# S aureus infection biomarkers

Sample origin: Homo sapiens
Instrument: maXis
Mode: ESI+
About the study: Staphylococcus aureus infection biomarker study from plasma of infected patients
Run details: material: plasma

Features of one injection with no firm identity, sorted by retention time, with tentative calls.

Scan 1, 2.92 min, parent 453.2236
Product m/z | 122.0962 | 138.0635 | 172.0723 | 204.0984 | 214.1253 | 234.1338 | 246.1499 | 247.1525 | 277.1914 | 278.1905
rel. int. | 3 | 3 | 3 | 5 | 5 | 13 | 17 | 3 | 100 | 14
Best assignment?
C22H33N2O8+; most likely C22H32N2O8 as [M+H]+. No structure assigned. (p = 0.77).
Annotated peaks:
  278.1905 C20H24N+
  277.1914 C16H25N2O2+
  246.1499 C15H20NO2+
  234.1338 C10H20NO5+
Possible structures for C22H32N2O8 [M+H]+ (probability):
  CNCCCC(C#N)(c1ccc(OC2OC(C(=O)O)C(O)C(O)C2O)c(OC)c1)C(C)C (in silico): 0.14
  CNCCCC(C#N)(c1ccc(OC)c(OC2OC(C(=O)O)C(O)C(O)C2O)c1)C(C)C (in silico): 0.03
  not listed: 0.83

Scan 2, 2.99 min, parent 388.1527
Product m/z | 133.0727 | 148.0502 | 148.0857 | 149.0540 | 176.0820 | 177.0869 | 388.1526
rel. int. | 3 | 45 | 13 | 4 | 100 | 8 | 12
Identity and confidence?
[M+H]+ of C19H22ClN5O2; a weak lead is 4'-hydroxytrazodone, O=c1n(CCCN2CCN(c3ccc(O)c(Cl)c3)CC2)nc2ccccn12 or something close to it. (p = 0.53).
Annotated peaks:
  388.1526 precursor
  148.0857 C8H10N3+
Possible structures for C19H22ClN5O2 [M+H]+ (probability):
  4'-hydroxytrazodone, O=c1n(CCCN2CCN(c3ccc(O)c(Cl)c3)CC2)nc2ccccn12: 0.37
  O=c1n(CCC[N+]2([O-])CCN(c3cccc(Cl)c3)CC2)nc2ccccn12: 0.04
  not listed: 0.59

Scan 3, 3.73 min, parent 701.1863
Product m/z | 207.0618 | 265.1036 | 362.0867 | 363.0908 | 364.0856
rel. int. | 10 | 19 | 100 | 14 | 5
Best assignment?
[2M+Na]+ of C12H21NO8S; probably topiramate, CC1(C)OC2COC3(COS(N)(=O)=O)OC(C)(C)OC3C2O1 or a near isomer. Likely class: Dioxolopyrans. Another ion of the same compound would help confirm this. (p = 0.87)

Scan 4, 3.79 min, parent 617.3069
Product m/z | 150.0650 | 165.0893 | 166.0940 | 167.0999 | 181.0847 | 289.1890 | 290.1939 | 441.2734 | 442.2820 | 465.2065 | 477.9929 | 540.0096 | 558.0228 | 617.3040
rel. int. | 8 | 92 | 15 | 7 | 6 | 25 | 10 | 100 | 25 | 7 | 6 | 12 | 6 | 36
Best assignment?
C32H45N2O10+; most likely C32H44N2O10 as [M+H]+. No structure assigned. (p = 0.75).
Annotated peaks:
  617.3040 precursor
  465.2065 C24H33O9+
  441.2734 C26H37N2O4+
  289.1890 C17H25N2O2+
  181.0847 C10H13O3+
  165.0893 C10H13O2+
Possible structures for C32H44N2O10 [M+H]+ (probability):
  COc1ccc(CCN(CCCC(C#N)(c2ccc(OC)c(OC)c2)C(C)C)C2OC(C(=O)O)C(O)C(O)C2O)cc1OC: 0.46
  COc1ccc(CCN(C)CCCC(C#N)(c2ccc(OC3OC(C(=O)O)C(O)C(O)C3O)c(OC)c2)C(C)C)cc1OC (in silico): 0.05
  not listed: 0.49

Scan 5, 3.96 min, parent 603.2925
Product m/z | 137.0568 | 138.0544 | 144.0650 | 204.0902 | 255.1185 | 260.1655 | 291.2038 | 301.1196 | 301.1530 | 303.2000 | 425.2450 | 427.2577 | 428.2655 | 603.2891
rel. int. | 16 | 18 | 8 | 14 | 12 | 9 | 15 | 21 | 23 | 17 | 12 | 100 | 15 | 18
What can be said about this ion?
Losses from the precursor: C6H8O6 to 427.2577.

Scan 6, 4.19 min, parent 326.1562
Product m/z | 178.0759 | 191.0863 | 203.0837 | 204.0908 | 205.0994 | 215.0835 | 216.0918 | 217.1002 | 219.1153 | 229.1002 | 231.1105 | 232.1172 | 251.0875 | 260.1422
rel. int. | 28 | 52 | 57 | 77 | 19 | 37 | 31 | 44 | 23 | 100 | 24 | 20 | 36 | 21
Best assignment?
Ranked ion formulas (unconfirmed): C20H24NOS+ (86% of fragment height).

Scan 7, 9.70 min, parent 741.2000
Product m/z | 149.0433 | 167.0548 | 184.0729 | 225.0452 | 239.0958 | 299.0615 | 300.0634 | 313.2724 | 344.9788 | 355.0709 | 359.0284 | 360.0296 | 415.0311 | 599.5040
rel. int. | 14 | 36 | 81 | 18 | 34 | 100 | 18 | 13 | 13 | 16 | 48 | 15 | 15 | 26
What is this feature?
Likely siloxane background ion. (p = 0.95)
